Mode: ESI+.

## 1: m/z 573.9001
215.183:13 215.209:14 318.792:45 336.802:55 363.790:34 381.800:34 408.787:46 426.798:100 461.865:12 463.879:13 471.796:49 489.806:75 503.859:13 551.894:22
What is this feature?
Reads as inorganic or metal-containing ion.

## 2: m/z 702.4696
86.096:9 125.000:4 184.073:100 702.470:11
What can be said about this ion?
Ion formula probably C37H69NO9P+.
Peak formulas, by exact mass: 86.096 C5H12N+ | 184.073 C5H15NO4P+ | 702.470 C37H69NO9P+ precursor

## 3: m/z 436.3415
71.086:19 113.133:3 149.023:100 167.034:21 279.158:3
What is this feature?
Ion C26H46NO4+, likely [M+NH4]+ of C26H42O4; structure open. Class: Benzene and substituted derivatives.
Peak formulas, by exact mass: 71.086 C5H11+ | 149.023 C8H5O3+ | 167.034 C8H7O4+
Candidates for C26H42O4 [M+NH4]+, with the chance of each: Dinonyl phthalate, CCCCCCCCCOC(=O)c1ccccc1C(=O)OCCCCCCCCC: 0.11 | Octyl decyl phthalate, CCCCCCCCCCOC(=O)c1ccccc1C(=O)OCCCCCCCC: 0.05 | 1-O-heptyl 2-O-undecyl benzene-1,2-dicarboxylate, CCCCCCCCCCCOC(=O)c1ccccc1C(=O)OCCCCCCC: 0.04 | bis(2-ethylheptyl) benzene-1,2-dicarboxylate, CCCCCC(CC)COC(=O)c1ccccc1C(=O)OCC(CC)CCCCC: 0.03 | none of these: 0.77

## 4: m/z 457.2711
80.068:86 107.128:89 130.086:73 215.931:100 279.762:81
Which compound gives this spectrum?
Ion formula C26H42KO4+; adduct and structure open. Another ion of the same compound would help confirm this. Much of the strong signal is not assigned to this ion.

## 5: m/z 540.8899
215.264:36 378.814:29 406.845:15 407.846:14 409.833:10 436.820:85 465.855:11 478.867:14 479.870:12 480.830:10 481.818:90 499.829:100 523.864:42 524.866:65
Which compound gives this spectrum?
Reads as inorganic or metal-containing ion.

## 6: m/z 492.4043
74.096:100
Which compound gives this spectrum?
Ion formula C30H54NO4+; adduct and structure open. Class: Benzene and substituted derivatives. A better scan would help confirm this.

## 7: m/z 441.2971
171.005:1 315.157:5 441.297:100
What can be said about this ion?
Tentatively Diisononyl phthalate, CC(C)CCCCCCOC(=O)c1ccccc1C(=O)OCCCCCCC(C)C or a related isomer (C26H42O4, [M+Na]+). Class: Benzene and substituted derivatives.
Peak formulas, by exact mass: 315.157 C17H24NaO4+ | 441.297 C26H42NaO4+ precursor
Candidates for C26H42O4 [M+Na]+, with the chance of each: Diisononyl phthalate, CC(C)CCCCCCOC(=O)c1ccccc1C(=O)OCCCCCCC(C)C: 0.64 | Bis(3,5,5-trimethylhexyl) phthalate, CC(CCOC(=O)c1ccccc1C(=O)OCCC(C)CC(C)(C)C)CC(C)(C)C: 0.09 | Dinonyl phthalate, CCCCCCCCCOC(=O)c1ccccc1C(=O)OCCCCCCCCC: 0.05 | Di(2,6-dimethyl-4-heptyl) phthalate, CC(C)CC(CC(C)C)OC(=O)c1ccccc1C(=O)OC(CC(C)C)CC(C)C: 0.04 | none of these: 0.18

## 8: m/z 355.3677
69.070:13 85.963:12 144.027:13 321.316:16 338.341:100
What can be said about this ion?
Ion C22H47N2O+, likely [M+H]+ of C22H46N2O; structure open.
Peak formulas, by exact mass: 69.070 C5H9+ | 338.341 C22H44NO+ loss of NH3

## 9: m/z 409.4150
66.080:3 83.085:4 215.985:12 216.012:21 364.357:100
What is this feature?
Ion formula probably C26H53N2O+.
Peak formulas, by exact mass: 83.085 C6H11+ | 364.357 C24H46NO+ loss of C2H7N
Candidates for C26H52N2O [M+H]+, with the chance of each: N-[2-(dimethylamino)ethyl]docos-13-enamide, CCCCCCCCC=CCCCCCCCCCCCC(=O)NCCN(C)C: 0.22 | none of these: 0.78

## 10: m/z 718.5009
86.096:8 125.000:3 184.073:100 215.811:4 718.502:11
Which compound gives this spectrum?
Tentative formulas, best first: C38H73NO9P+, score 0.71. Top candidate: [M+H]+ of C38H72NO9P. Under C38H73NO9P+: peaks explained: 184.073 C5H15NO4P+, 86.096 C5H12N+.

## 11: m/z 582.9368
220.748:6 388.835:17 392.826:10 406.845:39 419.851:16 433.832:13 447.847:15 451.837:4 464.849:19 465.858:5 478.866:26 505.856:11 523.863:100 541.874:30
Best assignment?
Reads as inorganic or metal-containing ion.

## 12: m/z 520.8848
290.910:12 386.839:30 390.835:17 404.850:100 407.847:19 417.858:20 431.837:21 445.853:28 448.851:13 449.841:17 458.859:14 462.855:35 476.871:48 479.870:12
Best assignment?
Reads as inorganic or metal-containing ion.

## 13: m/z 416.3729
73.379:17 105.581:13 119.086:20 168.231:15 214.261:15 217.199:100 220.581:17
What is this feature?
Ion formula probably C24H50NO4+. Much of the strong signal is not assigned to this ion.

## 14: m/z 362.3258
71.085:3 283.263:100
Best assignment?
Ion C20H44NO4+, likely [M+NH4]+ of C20H40O4; structure open. Class: Fatty Acyls.
Peak formulas, by exact mass: 283.263 C18H35O2+ loss of C2H9NO2
Candidates for C20H40O4 [M+NH4]+, with the chance of each: 2-(2-hydroxyethoxy)ethyl hexadecanoate, CCCCCCCCCCCCCCCC(=O)OCCOCCO: 0.43 | none of these: 0.57

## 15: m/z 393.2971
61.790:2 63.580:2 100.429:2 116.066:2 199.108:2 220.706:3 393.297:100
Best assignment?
Ion formula C22H42NaO4+; adduct and structure open. Another ion of the same compound would help confirm this.

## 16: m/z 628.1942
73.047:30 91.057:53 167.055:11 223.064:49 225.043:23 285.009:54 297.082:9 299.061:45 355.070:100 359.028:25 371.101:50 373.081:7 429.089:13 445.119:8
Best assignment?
Reads as siloxane background ion.

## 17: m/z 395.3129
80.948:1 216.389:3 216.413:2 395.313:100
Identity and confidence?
Ion formula C22H44NaO4+; adduct and structure open. Another ion of the same compound would help confirm this.

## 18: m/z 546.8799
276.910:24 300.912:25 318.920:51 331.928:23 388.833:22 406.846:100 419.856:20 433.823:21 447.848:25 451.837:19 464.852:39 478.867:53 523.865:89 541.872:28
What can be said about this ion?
Reads as inorganic or metal-containing ion.

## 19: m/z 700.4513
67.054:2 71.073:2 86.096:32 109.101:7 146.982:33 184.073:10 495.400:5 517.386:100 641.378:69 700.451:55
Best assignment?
Probably PC 27:1;O, C35H68NO9P, as [M+Na]+.
Peak formulas, by exact mass: 86.096 C5H12N+ | 109.101 C8H13+ | 146.982 C2H5NaO4P+ | 517.386 C30H54NaO5+ | 641.378 C32H59NaO9P+ loss of C3H9N | 700.451 C35H68NNaO9P+ precursor

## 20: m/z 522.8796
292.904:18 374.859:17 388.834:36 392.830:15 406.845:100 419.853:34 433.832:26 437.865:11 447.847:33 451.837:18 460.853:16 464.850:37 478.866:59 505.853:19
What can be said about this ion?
Reads as inorganic or metal-containing ion.

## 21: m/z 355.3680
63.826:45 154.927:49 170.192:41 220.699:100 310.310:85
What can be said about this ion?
Ion C22H47N2O+, likely [M+H]+ of C22H46N2O; structure open. Much of the strong signal is not assigned to this ion.

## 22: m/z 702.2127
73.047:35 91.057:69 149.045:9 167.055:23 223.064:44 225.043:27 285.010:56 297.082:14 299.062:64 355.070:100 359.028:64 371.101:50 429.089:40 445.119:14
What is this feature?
Reads as siloxane background ion.

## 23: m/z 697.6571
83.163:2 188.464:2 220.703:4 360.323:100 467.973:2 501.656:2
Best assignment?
Ion formula probably C44H86N2NaO2+.
Peak formulas, by exact mass: 360.323 C22H43NNaO+

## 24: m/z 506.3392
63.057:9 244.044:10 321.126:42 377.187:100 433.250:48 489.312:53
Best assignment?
[M+NH4]+ of C29H45O4P; best candidate, uncertain: bis(2,4-ditert-butylphenyl) methyl phosphate, COP(=O)(Oc1ccc(C(C)(C)C)cc1C(C)(C)C)Oc1ccc(C(C)(C)C)cc1C(C)(C)C.
Peak formulas, by exact mass: 321.126 C17H22O4P+ | 377.187 C21H30O4P+ | 433.250 C25H38O4P+ loss of C4H11N | 489.312 C29H46O4P+ loss of NH3
Candidates for C29H45O4P [M+NH4]+, with the chance of each: bis(2,4-ditert-butylphenyl) methyl phosphate, COP(=O)(Oc1ccc(C(C)(C)C)cc1C(C)(C)C)Oc1ccc(C(C)(C)C)cc1C(C)(C)C: 0.63 | none of these: 0.37

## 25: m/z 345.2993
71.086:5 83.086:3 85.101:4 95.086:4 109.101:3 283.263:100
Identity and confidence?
Likely 2-(2-hydroxyethoxy)ethyl hexadecanoate, CCCCCCCCCCCCCCCC(=O)OCCOCCO or a close isomer (C20H40O4, [M+H]+). Class: Fatty Acyls.
Peak formulas, by exact mass: 71.086 C5H11+ | 95.086 C7H11+ | 283.263 C18H35O2+ loss of C2H6O2
Candidates for C20H40O4 [M+H]+, with the chance of each: 2-(2-hydroxyethoxy)ethyl hexadecanoate, CCCCCCCCCCCCCCCC(=O)OCCOCCO: 0.74 | none of these: 0.26

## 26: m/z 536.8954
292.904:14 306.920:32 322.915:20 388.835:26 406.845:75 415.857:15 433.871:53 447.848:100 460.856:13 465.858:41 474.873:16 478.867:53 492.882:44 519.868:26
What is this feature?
Reads as inorganic or metal-containing ion.

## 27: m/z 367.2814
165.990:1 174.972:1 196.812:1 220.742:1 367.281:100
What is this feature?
Ion formula C20H40NaO4+; adduct and structure open. Another ion of the same compound would help confirm this.

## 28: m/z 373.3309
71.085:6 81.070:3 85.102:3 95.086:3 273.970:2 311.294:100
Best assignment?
Likely 2-(2-hydroxyethoxy)ethyl octadecanoate, CCCCCCCCCCCCCCCCCC(=O)OCCOCCO or a close isomer (C22H44O4, [M+H]+). Class: Fatty Acyls.
Peak formulas, by exact mass: 71.085 C5H11+ | 311.294 C20H39O2+ loss of C2H6O2
Candidates for C22H44O4 [M+H]+, with the chance of each: 2-(2-hydroxyethoxy)ethyl octadecanoate, CCCCCCCCCCCCCCCCCC(=O)OCCOCCO: 0.74 | 2-(2-hydroxyethoxy)ethyl 16-methylheptadecanoate, CC(C)CCCCCCCCCCCCCCC(=O)OCCOCCO: 0.03 | none of these: 0.23

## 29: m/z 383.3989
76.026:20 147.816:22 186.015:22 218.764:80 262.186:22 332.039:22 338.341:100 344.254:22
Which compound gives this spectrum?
Ion formula probably C24H51N2O+.
